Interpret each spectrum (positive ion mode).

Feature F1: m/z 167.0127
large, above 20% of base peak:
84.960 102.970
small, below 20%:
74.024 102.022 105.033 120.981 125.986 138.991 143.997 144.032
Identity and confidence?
Likely inorganic or metal-containing ion. Estimated probability 0.80. Retention time: 16 s.

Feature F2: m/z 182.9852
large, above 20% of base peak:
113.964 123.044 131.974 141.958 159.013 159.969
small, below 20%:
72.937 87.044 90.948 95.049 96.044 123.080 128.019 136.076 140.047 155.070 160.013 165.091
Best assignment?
Probably not a sample metabolite as such: iron adduct ion, FeC5H7N2O2+. Estimated probability 0.93. Retention time: 21 s.

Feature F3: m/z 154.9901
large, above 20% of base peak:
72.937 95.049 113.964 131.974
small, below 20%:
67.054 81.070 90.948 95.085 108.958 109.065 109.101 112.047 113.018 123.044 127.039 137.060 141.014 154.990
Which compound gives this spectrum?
Probably not a sample metabolite as such: iron adduct ion, FeC4H7N2O+. Estimated probability 0.89. Retention time: 22 s.

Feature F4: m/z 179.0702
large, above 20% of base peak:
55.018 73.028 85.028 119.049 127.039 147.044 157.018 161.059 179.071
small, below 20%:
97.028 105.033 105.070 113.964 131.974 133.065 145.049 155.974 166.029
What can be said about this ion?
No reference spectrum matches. No confident formula. Mass differences fit H2O to 161.059, CH4O to 147.044, CH2O2 to 133.065, C2H4O2 to 119.049. Fragments with one fitting formula: 127.039 C6H7O3+, 105.070 C8H9+, 97.028 C5H5O2+, 85.028 C4H5O2+, 73.028 C3H5O2+, 55.018 C3H3O+. Retention time: 23 s.

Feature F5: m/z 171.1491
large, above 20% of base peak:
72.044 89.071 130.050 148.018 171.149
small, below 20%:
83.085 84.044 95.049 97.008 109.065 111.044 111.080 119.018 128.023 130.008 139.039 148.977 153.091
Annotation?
Likely formula C9H18N2O ([M+H]+, ion C9H19N2O+). Retention time: 25 s.

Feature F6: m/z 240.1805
large, above 20% of base peak:
89.060 [C4H9O2+] 133.086 181.050 195.123 [C8H19O5+]
small, below 20%:
71.049 [C4H7O+] 73.029 [C3H5O2+] 81.070 [C6H9+] 85.028 [C4H5O2+] 87.044 [C4H7O2+] 95.049 [C6H7O+] 95.085 [C7H11+] 99.044 [C5H7O2+] 109.065 [C7H9O+] 121.101 [C9H13+] 163.075 171.013 194.081 199.095
Which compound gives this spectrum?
Likely formula C10H22O5 ([M+NH4]+, ion C10H26NO5+). This scan alone may not settle the call. Estimated probability 0.72. Retention time: 26 s.
Ranked candidates for C10H22O5 [M+NH4]+: 3,6,9,12-Tetraoxatetradecan-1-ol, CCOCCOCCOCCOCCO: 15%; not listed: 85%

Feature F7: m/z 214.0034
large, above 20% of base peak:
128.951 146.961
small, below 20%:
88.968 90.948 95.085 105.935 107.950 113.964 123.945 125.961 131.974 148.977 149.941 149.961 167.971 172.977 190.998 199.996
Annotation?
Likely inorganic or metal-containing ion. Estimated probability 0.80. Retention time: 26 s.

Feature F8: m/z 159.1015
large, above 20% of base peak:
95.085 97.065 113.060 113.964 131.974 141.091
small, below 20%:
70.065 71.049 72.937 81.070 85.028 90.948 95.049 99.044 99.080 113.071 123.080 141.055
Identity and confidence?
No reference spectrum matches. No confident formula. Mass differences fit H2O to 141.091, 2 H2O to 123.080, C2H6O to 113.060, CH2O2 + H2O to 95.085. Fragments with one fitting formula: 141.091 C8H13O2+, 113.071 C5H9N2O+, 113.060 C6H9O2+, 99.080 C6H11O+, 99.044 C5H7O2+, 97.065 C6H9O+, 95.085 C7H11+, 85.028 C4H5O2+, 81.070 C6H9+, 71.049 C4H7O+. Retention time: 27 s.

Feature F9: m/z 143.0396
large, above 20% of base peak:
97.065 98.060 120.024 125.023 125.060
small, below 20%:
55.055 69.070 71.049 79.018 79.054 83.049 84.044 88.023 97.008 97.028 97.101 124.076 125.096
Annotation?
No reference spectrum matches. No confident formula. Fragments with one fitting formula: 98.060 C5H8NO+, 97.065 C6H9O+, 84.044 C4H6NO+, 83.049 C5H7O+, 79.054 C6H7+, 71.049 C4H7O+, 69.070 C5H9+. Retention time: 28 s.

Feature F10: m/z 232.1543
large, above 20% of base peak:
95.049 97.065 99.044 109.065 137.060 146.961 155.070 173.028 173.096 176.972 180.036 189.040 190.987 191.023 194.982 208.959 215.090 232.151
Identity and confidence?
Tentative composition C11H22NO4+. This scan alone may not settle the call. Much of the strong signal is not assigned to this ion. Retention time: 28 s.

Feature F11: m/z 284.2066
large, above 20% of base peak:
89.060 [C4H9O2+] 133.086 [C6H13O3+] 152.057 239.149 [C10H23O6+]
small, below 20%:
69.070 [C5H9+] 81.070 [C6H9+] 85.028 [C4H5O2+] 95.086 [C7H11+] 99.044 [C5H7O2+] 121.101 153.041 167.070 177.112 197.029 225.091 240.153 253.086 266.137
What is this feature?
Tentative composition C12H30NO6+. Estimated probability 0.58. Retention time: 30 s.
Ranked candidates for C12H26O6 [M+NH4]+: 3,6,9,12,15-Pentaoxaheptadecan-1-ol, CCOCCOCCOCCOCCOCCO: 26%; not listed: 74%

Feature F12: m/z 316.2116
large, above 20% of base peak:
102.091 [C5H12NO+] 216.123 [C10H18NO4+] 316.211 [precursor]
small, below 20%:
62.060 [C2H8NO+] 81.070 [C6H9+] 84.081 [C5H10N+] 85.065 103.094 105.033 [C7H5O+] 115.039 [C5H7O3+] 123.117 [C9H15+] 128.107 [C7H14NO+] 149.060 [C9H9O2+] 150.063 159.065 [C7H11O4+] 176.091 [C7H14NO4+] 184.170 203.052
What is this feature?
Likely formula C16H29NO5 ([M+H]+, ion C16H30NO5+). Likely class: Fatty Acyls. Estimated probability 0.85. Retention time: 31 s.
Ranked candidates for C16H29NO5 [M+H]+: COC(=O)CCC(=O)OCCN1C(C)(C)CC(O)CC1(C)C: 11%; COC(=O)CCC(=O)OC1CC(C)(C)N(CCO)C(C)(C)C1 (in silico): 6%; not listed: 83%

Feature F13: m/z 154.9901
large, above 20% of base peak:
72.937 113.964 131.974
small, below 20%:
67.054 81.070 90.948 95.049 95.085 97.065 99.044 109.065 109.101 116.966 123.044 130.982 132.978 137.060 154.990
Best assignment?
Likely inorganic or metal-containing ion. Estimated probability 0.80. Retention time: 33 s.

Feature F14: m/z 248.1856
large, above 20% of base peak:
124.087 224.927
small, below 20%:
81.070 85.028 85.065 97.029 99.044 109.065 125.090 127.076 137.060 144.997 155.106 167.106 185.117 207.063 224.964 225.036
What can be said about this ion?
Tentative composition C12H26NO4+. This scan alone may not settle the call. Retention time: 33 s.

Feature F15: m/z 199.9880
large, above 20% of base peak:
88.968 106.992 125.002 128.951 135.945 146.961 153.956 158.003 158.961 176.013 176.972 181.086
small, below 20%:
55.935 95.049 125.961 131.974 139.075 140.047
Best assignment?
Probably not a sample metabolite as such: iron adduct ion, FeC5H8N2O3+. Estimated probability 0.95. Retention time: 35 s.

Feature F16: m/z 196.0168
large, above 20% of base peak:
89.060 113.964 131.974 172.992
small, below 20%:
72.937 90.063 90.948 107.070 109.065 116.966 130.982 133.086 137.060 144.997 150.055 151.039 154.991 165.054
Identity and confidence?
Likely metal adduct ion. Estimated probability 0.68. Retention time: 36 s.

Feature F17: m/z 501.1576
large, above 20% of base peak:
137.060 [C8H9O2+] 140.068 317.084 [C11H18NaO9+] 501.158 [precursor]
small, below 20%:
74.097 138.063 141.072 206.055 [C9H11NaO4+•] 207.062 [C9H12NaO4+] 266.265 273.113 318.085 369.115 [C15H22NaO9+] 456.281
Identity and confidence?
Tentatively Kelampayoside A, COc1cc(OC2OC(COC3OCC(O)(CO)C3O)C(O)C(O)C2O)cc(OC)c1OC or a related isomer (C20H30O13, [M+Na]+). Estimated probability 0.66. Retention time: 36 s.
Ranked candidates for C20H30O13 [M+Na]+: Kelampayoside A, COc1cc(OC2OC(COC3OCC(O)(CO)C3O)C(O)C(O)C2O)cc(OC)c1OC: 14%; COc1cc(OC2OC(COC3OCC(O)C(O)C3O)C(O)C(O)C2O)cc(OC)c1OC: 4%; not listed: 82%

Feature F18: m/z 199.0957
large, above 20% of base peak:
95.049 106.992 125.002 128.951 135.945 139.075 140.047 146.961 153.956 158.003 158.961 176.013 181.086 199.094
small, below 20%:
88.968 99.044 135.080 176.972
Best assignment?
Likely formula C10H14O4 ([M+H]+, ion C10H15O4+). Much of the strong signal is not assigned to this ion. Retention time: 36 s.

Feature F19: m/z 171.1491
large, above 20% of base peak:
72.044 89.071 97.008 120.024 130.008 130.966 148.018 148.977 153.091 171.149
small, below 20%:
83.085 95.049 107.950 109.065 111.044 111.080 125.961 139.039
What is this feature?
Tentative composition C9H19N2O+. This scan alone may not settle the call. Much of the strong signal is not assigned to this ion. Retention time: 37 s.

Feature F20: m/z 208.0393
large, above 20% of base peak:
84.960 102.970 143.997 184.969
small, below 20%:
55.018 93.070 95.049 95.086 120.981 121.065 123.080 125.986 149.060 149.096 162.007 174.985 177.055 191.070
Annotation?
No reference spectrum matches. No confident formula. Fragments with one fitting formula: 55.018 C3H3O+. Retention time: 37 s.

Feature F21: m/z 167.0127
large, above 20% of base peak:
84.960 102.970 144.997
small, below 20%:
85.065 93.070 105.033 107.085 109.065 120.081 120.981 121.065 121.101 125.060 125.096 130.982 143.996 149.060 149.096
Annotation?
Likely inorganic or metal-containing ion. This scan alone may not settle the call. Estimated probability 0.78. Retention time: 37 s.

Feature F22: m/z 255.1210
large, above 20% of base peak:
255.120 [precursor]
small, below 20%:
57.070 [C4H9+] 69.070 [C5H9+] 81.070 [C6H9+] 83.086 [C6H11+] 87.044 [C4H7O2+] 89.060 [C4H9O2+] 93.070 [C7H9+] 95.049 [C6H7O+] 95.086 [C7H11+] 107.085 [C8H11+] 109.101 [C8H13+] 133.086 [C6H13O3+] 167.070 [C9H11O3+] 215.058 237.073 237.111 239.149
Best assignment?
Tentative composition C11H20NaO5+. This scan alone may not settle the call. Estimated probability 0.65. Retention time: 39 s.

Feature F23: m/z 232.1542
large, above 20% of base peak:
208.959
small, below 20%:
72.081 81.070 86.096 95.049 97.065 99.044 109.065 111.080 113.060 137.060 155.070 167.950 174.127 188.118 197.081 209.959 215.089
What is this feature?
Composition C11H22NO4+; not identified further. This scan alone may not settle the call. Retention time: 39 s.

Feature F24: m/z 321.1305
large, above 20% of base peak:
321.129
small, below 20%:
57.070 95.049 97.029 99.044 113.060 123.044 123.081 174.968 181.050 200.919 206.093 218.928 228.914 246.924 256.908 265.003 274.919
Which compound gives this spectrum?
Tentative composition C15H22NaO6+. This scan alone may not settle the call. Retention time: 40 s.

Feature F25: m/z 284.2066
large, above 20% of base peak:
89.060 [C4H9O2+] 133.086 [C6H13O3+] 239.149 [C10H23O6+] 253.086
small, below 20%:
81.070 [C6H9+] 85.065 [C5H9O+] 95.086 [C7H11+] 105.070 [C8H9+] 125.097 [C8H13O+] 177.113 215.061 225.092 225.112 240.154 243.056 261.019 266.142 267.122
Best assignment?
Likely formula C12H26O6 ([M+NH4]+, ion C12H30NO6+). Estimated probability 0.72. Retention time: 41 s.

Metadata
Instrument: Q Exactive
Study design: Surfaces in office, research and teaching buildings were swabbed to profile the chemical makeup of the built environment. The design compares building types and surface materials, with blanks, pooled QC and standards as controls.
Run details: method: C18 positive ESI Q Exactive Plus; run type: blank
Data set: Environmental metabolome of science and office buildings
Keywords: built environment
Repository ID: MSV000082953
